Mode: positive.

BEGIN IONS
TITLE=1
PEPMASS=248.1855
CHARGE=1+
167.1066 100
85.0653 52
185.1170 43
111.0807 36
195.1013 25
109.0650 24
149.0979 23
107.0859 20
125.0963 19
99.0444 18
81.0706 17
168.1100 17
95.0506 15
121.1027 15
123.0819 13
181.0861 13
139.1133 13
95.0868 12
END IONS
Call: C12H26NO4+; most likely C12H22O4 as [M+NH4]+. No structure assigned. Observed at 76 s.

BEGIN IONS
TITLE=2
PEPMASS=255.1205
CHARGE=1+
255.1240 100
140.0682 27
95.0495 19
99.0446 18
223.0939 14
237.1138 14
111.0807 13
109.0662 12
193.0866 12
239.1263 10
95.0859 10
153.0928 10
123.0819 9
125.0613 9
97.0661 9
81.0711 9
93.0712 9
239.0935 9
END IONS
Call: Losses from the precursor: CH4O to 223.0939. Small ions: 111.0807 C7H11O+, 99.0446 C5H7O2+, 95.0859 C7H11+. Formula: undetermined. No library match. Observed at 77 s.

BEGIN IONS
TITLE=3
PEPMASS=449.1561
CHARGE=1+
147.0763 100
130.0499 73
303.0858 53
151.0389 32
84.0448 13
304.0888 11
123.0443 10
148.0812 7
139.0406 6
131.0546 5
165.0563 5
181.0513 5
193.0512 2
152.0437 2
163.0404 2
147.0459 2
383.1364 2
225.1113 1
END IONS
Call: C21H25N2O9+; most likely C21H24N2O9 as [M+H]+. No structure assigned. Observed at 77 s.
Ranked candidates for C21H24N2O9 [M+H]+: NC(=O)CCC(NCc1c(O)cc(O)c2c1OC(c1ccc(O)c(O)c1)C(O)C2)C(=O)O (in silico) 0.15; something else 0.85

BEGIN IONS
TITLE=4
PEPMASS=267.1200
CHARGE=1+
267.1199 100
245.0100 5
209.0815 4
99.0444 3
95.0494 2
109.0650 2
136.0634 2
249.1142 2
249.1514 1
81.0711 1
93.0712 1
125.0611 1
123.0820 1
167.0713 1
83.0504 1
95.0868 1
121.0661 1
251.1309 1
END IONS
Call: Ion formula probably C12H20NaO5+. Observed at 78 s.

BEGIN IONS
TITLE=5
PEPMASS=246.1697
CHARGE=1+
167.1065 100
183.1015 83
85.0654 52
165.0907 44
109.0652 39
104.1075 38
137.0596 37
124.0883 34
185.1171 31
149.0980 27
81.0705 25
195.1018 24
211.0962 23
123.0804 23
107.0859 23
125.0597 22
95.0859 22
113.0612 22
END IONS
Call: Ion formula probably C12H24NO4+. Observed at 78 s.

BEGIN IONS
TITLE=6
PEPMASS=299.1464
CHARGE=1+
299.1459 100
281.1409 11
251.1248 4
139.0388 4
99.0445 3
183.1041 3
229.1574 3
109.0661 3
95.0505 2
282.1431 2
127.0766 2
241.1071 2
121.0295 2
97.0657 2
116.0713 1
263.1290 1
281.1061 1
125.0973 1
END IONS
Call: Ion formula probably C13H24NaO6+. A better scan would help confirm this. Observed at 79 s.

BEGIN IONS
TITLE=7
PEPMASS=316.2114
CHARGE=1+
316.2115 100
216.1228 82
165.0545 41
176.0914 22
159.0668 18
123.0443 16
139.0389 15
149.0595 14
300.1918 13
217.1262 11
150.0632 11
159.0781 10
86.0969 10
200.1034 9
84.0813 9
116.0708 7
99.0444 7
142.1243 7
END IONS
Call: C16H30NO5+; most likely C16H29NO5 as [M+H]+. No structure assigned. Observed at 79 s.
Ranked candidates for C16H29NO5 [M+H]+: COC(=O)CCC(=O)OCCN1C(C)(C)CC(O)CC1(C)C 0.44; C=C(CC(=O)OC)OOCCN1C(C)(C)CC(O)CC1(C)C 0.19; something else 0.37

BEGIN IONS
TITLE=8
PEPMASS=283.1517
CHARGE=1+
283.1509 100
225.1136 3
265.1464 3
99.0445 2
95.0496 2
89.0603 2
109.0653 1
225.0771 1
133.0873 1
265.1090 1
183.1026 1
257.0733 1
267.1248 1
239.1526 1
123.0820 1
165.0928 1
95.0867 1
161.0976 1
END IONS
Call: C13H24NaO5+; most likely C13H24O5 as [M+Na]+. No structure assigned. Observed at 80 s.

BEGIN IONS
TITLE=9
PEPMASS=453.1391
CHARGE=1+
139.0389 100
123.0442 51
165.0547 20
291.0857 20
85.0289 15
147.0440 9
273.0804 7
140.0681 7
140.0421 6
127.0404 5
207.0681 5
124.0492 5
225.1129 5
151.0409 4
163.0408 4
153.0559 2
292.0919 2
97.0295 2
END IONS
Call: Losses from the precursor: C6H10O5 to 291.0857. [M+H]+ of C21H24O11; a weak lead is Catechin 7-O-glucopyranoside, OCC1OC(Oc2cc(O)c3c(c2)OC(c2ccc(O)c(O)c2)C(O)C3)C(O)C(O)C1O or something close to it. Observed at 80 s.
Ranked candidates for C21H24O11 [M+H]+: Catechin 7-O-glucopyranoside, OCC1OC(Oc2cc(O)c3c(c2)OC(c2ccc(O)c(O)c2)C(O)C3)C(O)C(O)C1O 0.50; Catechin-5-O-glucoside, OCC1OC(Oc2cc(O)cc3c2CC(O)C(c2ccc(O)c(O)c2)O3)C(O)C(O)C1O 0.17; Catechin 4'-O-glucopyranoside, OCC1OC(Oc2ccc(C3Oc4cc(O)cc(O)c4CC3O)cc2O)C(O)C(O)C1O 0.07; Catechin 3'-glucoside, OCC1OC(Oc2cc(C3Oc4cc(O)cc(O)c4CC3O)ccc2O)C(O)C(O)C1O 0.05; something else 0.21

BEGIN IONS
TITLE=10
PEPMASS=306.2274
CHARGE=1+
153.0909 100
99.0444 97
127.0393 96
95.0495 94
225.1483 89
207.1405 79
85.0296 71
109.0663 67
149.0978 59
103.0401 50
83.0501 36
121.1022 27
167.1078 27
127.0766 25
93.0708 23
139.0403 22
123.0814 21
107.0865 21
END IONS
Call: Ion formula probably C15H32NO5+. The call may need more than this one scan. Observed at 80 s.

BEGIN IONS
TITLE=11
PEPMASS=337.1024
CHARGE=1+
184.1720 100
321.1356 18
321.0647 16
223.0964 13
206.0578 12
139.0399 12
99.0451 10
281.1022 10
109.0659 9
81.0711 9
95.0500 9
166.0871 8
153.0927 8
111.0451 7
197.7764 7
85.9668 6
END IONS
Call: Small ions: 166.0871 C9H12NO2+, 139.0399 C7H7O3+, 95.0500 C6H7O+. Formula: undetermined. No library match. Observed at 81 s.

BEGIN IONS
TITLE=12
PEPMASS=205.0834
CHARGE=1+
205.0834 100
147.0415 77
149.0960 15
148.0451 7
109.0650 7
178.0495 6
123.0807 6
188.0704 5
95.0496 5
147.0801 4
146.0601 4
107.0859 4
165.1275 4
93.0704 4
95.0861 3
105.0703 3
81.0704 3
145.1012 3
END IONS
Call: Ion formula probably C10H14NaO3+. Observed at 83 s.

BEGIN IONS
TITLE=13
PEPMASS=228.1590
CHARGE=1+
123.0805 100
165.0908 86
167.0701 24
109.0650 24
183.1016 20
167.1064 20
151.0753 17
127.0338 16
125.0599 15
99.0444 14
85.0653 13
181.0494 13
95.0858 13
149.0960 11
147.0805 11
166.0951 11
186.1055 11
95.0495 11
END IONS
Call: Losses from the precursor: C2H7N to 183.1016. C12H22NO3+; most likely C12H18O3 as [M+NH4]+. No structure assigned. Observed at 83 s.
Ranked candidates for C12H18O3 [M+NH4]+: Jasmonic acid, CCC=CCC1C(=O)CCC1CC(=O)O 0.10; something else 0.90

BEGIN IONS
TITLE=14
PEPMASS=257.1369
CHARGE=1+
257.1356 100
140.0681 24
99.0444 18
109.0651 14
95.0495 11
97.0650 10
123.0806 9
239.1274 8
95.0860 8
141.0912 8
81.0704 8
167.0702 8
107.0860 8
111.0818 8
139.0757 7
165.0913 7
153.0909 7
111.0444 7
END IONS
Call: Losses from the precursor: H2O to 239.1274. Small ions: 111.0444 C6H7O2+, 109.0651 C7H9O+, 107.0860 C8H11+, 99.0444 C5H7O2+, 97.0650 C6H9O+, 95.0860 C7H11+, 95.0495 C6H7O+, 81.0704 C6H9+. Formula: undetermined. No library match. Observed at 84 s.

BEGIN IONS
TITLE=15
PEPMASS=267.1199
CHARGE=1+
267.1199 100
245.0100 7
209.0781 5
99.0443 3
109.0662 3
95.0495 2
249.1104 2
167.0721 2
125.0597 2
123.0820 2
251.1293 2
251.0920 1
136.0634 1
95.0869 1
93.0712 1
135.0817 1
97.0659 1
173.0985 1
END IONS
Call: Losses from the precursor: H2O to 249.1104. Ion formula probably C12H20NaO5+. Observed at 84 s.

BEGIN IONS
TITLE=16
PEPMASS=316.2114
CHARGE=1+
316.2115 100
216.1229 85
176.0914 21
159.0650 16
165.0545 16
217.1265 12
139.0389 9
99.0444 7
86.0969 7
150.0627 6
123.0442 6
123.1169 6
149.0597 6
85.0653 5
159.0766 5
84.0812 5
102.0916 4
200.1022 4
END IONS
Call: Tentatively COC(=O)CCC(=O)OCCN1C(C)(C)CC(O)CC1(C)C (C16H29NO5, [M+H]+). Observed at 85 s.
Ranked candidates for C16H29NO5 [M+H]+: COC(=O)CCC(=O)OCCN1C(C)(C)CC(O)CC1(C)C 0.61; C=C(CC(=O)OC)OOCCN1C(C)(C)CC(O)CC1(C)C 0.06; COC(=O)CCC(=O)OCCN1C(C)(C)CCC(O)C1(C)C 0.03; something else 0.30

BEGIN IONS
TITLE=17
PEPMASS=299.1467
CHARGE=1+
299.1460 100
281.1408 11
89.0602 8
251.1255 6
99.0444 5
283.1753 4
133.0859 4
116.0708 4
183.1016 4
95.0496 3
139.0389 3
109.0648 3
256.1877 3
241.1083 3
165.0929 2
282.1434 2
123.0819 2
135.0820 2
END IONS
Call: Small ions: 116.0708 C5H10NO2+, 99.0444 C5H7O2+, 95.0496 C6H7O+, 89.0602 C4H9O2+. Possible markers: 89.0602 (polyethylene glycol unit). Formula: undetermined. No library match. Observed at 85 s.

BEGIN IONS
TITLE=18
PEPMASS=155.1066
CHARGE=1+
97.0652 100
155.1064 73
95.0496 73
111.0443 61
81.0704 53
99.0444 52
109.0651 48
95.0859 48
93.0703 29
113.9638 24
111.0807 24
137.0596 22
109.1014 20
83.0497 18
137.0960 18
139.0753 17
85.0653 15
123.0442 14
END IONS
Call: Losses from the precursor: CH2O2 to 109.1014, C2H6O to 109.0651, C4H8 to 99.0444, C2H4O2 to 95.0859. C9H15O2+; most likely C9H14O2 as [M+H]+. No structure assigned. Observed at 85 s.

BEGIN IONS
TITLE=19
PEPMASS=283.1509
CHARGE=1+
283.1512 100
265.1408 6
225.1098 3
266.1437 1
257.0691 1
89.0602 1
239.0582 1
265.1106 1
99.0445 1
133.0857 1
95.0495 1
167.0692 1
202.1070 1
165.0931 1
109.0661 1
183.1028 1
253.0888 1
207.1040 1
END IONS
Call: Losses from the precursor: H2O to 265.1408. Ion formula probably C13H24NaO5+. A better scan would help confirm this. Observed at 86 s.

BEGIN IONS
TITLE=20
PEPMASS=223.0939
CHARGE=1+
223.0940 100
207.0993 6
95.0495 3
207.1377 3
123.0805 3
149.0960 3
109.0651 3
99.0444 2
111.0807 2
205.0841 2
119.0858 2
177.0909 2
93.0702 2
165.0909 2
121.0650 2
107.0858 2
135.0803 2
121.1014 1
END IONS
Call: Losses from the precursor: H2O to 205.0841. C10H16NaO4+; most likely C10H16O4 as [M+Na]+. No structure assigned. Observed at 86 s.

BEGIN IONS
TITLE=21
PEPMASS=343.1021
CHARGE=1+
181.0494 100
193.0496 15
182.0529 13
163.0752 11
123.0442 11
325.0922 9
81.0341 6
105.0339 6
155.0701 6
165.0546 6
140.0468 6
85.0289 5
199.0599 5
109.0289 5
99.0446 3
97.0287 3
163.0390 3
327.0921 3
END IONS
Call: Losses from the precursor: C6H10O5 to 181.0494. [M+H-H2O]+ of C15H20O10; a weak lead is COc1cc(C(=O)OCC2OC(O)C(O)C(O)C2O)cc(OC)c1O or something close to it. Observed at 88 s.
Ranked candidates: COc1cc(C(=O)OCC2OC(O)C(O)C(O)C2O)cc(OC)c1O as [M+H-H2O]+ 0.54; Benzoic acid + 1O, 2MeO, O-Hex, COc1cc(C(=O)OC2OC(CO)C(O)C(O)C2O)cc(OC)c1O as [M+H-H2O]+ 0.09; COc1cc2cc(OC)c1OC1OC(COC2=O)C(O)C(O)C1O as [M+H]+ 0.03; something else 0.34

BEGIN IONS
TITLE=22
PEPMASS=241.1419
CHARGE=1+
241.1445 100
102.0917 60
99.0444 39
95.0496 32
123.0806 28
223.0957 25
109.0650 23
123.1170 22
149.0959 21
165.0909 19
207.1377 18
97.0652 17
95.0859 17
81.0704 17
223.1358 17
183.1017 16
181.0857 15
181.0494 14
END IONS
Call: Ion formula probably C13H21O4+. A better scan would help confirm this. Observed at 89 s.
Ranked candidates for C13H20O4 [M+H]+: tridecane-2,5,8,11-tetrone, CCC(=O)CCC(=O)CCC(=O)CCC(C)=O 0.08; tridecane-2,5,8,12-tetrone, CC(=O)CCCC(=O)CCC(=O)CCC(C)=O 0.05; tridecane-2,5,9,12-tetrone, CC(=O)CCC(=O)CCCC(=O)CCC(C)=O 0.05; something else 0.82

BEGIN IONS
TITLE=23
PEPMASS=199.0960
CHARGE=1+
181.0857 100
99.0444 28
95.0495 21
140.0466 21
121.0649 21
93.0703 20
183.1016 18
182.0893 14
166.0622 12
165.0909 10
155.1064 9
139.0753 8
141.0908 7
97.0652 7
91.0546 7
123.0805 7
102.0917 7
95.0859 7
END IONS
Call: Losses from the precursor: H2O to 181.0857. Ion formula C10H15O4+; adduct and structure open. A better scan would help confirm this. Observed at 89 s.

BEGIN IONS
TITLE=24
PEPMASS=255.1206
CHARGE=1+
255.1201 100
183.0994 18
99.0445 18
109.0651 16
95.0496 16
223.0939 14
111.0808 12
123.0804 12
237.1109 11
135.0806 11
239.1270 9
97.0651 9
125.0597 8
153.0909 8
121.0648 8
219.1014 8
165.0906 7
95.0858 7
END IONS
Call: Losses from the precursor: H2O to 237.1109, CH4O to 223.0939. Ion formula probably C11H20NaO5+. Another ion of the same compound would help confirm this. Observed at 89 s.

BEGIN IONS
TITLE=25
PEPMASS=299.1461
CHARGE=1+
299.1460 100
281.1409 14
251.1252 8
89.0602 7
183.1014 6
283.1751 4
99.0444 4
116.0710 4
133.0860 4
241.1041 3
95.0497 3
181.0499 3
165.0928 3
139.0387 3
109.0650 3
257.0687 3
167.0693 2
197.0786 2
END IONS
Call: Ion formula probably C13H24NaO6+. A better scan would help confirm this. Observed at 91 s.

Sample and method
Listed for the study as a whole: Homo sapiens, environmental samples
Instrument: Orbitrap (Q-Exactive)
Preparation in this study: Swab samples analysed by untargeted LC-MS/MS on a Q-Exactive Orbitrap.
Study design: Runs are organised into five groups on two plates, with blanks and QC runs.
Material: swab
